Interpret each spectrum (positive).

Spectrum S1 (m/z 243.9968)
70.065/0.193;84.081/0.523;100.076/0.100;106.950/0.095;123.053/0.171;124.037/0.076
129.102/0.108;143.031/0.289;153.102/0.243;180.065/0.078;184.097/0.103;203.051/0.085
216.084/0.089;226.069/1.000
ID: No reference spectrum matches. No confident formula. RT 15 s.

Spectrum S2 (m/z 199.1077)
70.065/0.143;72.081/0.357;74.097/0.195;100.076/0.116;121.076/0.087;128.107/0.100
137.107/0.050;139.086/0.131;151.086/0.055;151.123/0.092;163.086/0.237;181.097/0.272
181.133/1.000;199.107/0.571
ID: Ion C9H15N2O3+, likely [M+H]+ of C9H14N2O3; structure open. A better scan would help confirm this. RT 27 s.
Peak formulas, by exact mass: 70.065 = C4H8N+ (loss of C5H7NO3); 72.081 = C4H10N+ (loss of C5H5NO3); 74.097 = C4H12N+ (loss of C5H3NO3); 100.076 = C5H10NO+ (loss of C4H5NO2); 121.076 = C7H9N2+ (loss of C2H6O3); 128.107 = C7H14NO+ (loss of C2HNO2); 137.107 = C8H13N2+ (loss of CH2O3); 139.086 = C7H11N2O+ (loss of C2H4O2); 151.086 = C8H11N2O+ (loss of CH4O2); 163.086 = C9H11N2O+ (loss of 2 H2O); 181.097 = C9H13N2O2+ (loss of H2O); 199.107 = precursor

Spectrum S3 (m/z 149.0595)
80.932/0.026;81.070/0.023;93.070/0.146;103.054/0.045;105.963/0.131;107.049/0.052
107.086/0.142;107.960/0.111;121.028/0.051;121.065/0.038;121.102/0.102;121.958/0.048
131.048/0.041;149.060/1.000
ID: Tentative composition C9H9O2+. RT 256 s.

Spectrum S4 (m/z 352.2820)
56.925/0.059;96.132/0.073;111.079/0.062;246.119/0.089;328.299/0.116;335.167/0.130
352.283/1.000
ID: Composition C19H39NNaO3+; not identified further. This ion alone may not settle the call. RT 394 s.

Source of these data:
Species: Rattus
Mass spectrometer: Q Exactive
Preparation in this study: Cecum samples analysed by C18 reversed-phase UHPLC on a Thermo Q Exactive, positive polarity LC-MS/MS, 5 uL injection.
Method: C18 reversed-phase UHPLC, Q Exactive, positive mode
Material: cecum
Study: SEED - Rat Cecum
Keywords: SEED, CMI, rat, cecum
